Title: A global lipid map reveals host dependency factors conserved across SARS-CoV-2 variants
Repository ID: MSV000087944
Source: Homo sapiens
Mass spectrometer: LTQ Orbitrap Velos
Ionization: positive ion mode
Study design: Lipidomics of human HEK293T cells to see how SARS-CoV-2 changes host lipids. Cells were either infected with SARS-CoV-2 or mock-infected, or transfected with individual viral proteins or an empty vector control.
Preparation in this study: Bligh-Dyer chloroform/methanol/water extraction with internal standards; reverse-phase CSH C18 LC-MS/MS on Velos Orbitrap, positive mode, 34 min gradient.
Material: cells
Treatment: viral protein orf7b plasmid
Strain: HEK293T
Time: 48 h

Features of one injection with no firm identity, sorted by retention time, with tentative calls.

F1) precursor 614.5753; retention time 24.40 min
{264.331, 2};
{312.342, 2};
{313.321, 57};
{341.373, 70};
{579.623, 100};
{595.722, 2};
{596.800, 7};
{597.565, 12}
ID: Ion formula probably C37H76NO5+. Some main peaks are unassigned, so the spectrum may be mixed.

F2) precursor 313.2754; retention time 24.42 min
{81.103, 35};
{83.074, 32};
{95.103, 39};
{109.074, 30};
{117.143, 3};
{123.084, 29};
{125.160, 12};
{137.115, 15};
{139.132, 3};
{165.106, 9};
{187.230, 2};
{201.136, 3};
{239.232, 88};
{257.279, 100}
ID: Ion formula probably C19H37O3+. A better scan would help confirm this. Some main peaks are unassigned, so the spectrum may be mixed.

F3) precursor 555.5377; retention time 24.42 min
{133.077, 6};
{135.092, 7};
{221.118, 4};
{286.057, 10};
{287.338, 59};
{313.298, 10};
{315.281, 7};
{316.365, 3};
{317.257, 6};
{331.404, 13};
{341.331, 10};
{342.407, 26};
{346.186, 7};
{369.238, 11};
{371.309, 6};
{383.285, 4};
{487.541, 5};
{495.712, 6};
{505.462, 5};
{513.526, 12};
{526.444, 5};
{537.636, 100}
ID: Ion formula probably C35H71O4+. This ion alone may not settle the call. Some main peaks are unassigned, so the spectrum may be mixed.

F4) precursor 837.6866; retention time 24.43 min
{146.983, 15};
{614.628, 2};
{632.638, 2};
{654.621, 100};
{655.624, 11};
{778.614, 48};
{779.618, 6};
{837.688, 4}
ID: Probably SM 42:1;O2, C47H95N2O6P, as [M+Na]+. (p = 0.82).
Peak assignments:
837.688 = C47H95N2NaO6P+ precursor
778.614 = C44H86NNaO6P+ (loss of C3H9N)
146.983 = C2H5NaO4P+

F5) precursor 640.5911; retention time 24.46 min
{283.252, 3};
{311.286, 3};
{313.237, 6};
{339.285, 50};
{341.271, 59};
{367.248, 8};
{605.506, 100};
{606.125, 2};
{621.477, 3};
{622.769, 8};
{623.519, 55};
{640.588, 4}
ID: Ion formula probably C39H78NO5+. Some main peaks are unassigned, so the spectrum may be mixed.

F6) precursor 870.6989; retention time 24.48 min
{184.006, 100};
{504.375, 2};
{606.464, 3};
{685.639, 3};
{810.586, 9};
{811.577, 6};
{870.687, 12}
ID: Ion formula probably C50H97NO8P+. A better scan would help confirm this.

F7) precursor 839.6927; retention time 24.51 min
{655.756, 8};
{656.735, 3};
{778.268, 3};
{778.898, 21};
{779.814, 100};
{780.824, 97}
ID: Ion formula probably C47H95N2NaO6P+. What was isolated is the M+2 isotope of that ion.

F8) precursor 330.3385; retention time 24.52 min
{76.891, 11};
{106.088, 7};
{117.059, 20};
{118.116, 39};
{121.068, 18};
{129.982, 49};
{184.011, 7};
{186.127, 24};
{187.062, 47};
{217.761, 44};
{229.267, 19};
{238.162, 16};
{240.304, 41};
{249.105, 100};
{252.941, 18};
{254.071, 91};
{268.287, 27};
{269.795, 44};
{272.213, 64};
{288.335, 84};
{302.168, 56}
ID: Ion formula probably C20H44NO2+. Some main peaks are unassigned, so the spectrum may be mixed.

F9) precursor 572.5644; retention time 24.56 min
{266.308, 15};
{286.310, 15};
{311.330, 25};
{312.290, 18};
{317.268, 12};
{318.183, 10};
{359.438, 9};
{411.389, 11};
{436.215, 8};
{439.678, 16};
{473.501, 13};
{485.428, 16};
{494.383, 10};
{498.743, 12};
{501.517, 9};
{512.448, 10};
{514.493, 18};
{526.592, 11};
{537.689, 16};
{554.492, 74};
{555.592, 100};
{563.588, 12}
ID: Ion formula probably C35H74NO4+. A better scan would help confirm this.

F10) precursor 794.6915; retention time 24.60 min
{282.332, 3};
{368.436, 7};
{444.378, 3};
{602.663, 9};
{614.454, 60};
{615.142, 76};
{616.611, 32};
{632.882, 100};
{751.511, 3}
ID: Ion formula probably C48H92NO7+. Some main peaks are unassigned, so the spectrum may be mixed.

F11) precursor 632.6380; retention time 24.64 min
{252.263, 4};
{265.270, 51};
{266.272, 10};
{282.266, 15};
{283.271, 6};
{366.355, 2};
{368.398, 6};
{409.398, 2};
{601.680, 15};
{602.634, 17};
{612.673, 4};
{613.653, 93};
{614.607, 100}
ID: The ion is C42H82NO2+. A better scan would help confirm this. Some main peaks are unassigned, so the spectrum may be mixed.

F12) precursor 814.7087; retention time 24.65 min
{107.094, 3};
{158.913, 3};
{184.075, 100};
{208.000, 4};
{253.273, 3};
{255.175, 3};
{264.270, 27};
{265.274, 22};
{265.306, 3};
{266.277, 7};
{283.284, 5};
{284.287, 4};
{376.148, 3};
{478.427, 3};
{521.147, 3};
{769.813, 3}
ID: A weak lead: CerP 48:1;O2, C48H96NO6P, [M+H]+. (p = 0.63).
Peak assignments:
264.270 = C18H34N+
184.075 = C5H15NO4P+

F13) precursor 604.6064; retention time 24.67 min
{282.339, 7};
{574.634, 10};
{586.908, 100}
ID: The ion is C40H78NO2+. A better scan would help confirm this. Some main peaks are unassigned, so the spectrum may be mixed.

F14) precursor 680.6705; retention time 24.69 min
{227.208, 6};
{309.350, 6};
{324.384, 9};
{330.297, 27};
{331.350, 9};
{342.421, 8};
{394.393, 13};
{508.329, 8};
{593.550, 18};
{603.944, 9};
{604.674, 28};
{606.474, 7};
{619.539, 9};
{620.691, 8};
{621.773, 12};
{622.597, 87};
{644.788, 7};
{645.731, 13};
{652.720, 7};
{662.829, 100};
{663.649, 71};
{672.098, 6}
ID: Reads as inorganic or metal-containing ion. (p = 0.65)

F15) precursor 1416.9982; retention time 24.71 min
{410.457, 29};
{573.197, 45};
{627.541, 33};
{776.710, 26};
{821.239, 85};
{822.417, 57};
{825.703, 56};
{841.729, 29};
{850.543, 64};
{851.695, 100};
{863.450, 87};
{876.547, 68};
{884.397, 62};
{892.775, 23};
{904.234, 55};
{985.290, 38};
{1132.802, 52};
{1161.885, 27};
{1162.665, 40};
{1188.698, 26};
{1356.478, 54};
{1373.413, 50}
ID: Ion formula probably C77H144NO17P2+. Some main peaks are unassigned, so the spectrum may be mixed.

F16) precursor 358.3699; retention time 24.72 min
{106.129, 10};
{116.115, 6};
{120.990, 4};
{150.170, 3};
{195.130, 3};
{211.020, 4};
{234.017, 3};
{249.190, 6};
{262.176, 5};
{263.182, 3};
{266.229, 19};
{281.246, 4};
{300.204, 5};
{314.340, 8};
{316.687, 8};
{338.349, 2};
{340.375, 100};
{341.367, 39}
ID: Ion formula probably C22H48NO2+.

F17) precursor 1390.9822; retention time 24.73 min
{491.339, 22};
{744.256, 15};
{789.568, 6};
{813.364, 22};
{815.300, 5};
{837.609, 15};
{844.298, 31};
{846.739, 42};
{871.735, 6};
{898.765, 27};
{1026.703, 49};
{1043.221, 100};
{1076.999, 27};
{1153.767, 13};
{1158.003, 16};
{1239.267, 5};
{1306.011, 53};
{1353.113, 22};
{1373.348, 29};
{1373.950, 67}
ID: Ion formula probably C75H142NO17P2+.

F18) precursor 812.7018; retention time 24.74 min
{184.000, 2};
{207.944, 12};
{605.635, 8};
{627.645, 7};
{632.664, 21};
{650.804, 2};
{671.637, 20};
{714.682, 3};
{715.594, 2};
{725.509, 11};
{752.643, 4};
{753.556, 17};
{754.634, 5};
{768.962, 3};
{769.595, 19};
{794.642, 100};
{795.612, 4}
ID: Ion formula probably C48H94NO8+. Some main peaks are unassigned, so the spectrum may be mixed.

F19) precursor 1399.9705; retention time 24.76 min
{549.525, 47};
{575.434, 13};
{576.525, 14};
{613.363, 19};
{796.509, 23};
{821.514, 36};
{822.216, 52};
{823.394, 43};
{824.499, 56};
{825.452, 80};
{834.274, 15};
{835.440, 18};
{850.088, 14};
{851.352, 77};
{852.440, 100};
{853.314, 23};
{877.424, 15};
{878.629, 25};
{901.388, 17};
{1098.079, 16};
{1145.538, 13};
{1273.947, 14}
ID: Ion formula probably C77H141O17P2+. This ion alone may not settle the call. Some main peaks are unassigned, so the spectrum may be mixed.

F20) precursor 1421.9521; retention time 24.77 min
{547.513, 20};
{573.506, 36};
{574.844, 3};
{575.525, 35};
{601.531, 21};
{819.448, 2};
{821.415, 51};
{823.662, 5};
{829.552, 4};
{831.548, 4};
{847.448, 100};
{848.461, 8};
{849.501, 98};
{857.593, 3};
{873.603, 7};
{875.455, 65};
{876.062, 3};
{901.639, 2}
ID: Ion formula probably C77H140NaO17P2+. This ion alone may not settle the call. Some main peaks are unassigned, so the spectrum may be mixed.

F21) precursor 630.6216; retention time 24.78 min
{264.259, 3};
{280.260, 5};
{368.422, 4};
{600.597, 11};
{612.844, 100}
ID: Reads as inorganic or metal-containing ion. (p = 0.80)

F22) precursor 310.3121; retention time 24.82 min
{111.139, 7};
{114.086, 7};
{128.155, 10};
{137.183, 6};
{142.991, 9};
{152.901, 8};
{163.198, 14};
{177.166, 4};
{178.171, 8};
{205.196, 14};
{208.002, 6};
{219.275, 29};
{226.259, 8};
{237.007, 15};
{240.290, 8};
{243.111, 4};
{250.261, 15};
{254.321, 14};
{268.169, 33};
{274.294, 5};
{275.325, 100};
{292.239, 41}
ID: The ion is C20H40NO+. A better scan would help confirm this. Some main peaks are unassigned, so the spectrum may be mixed.
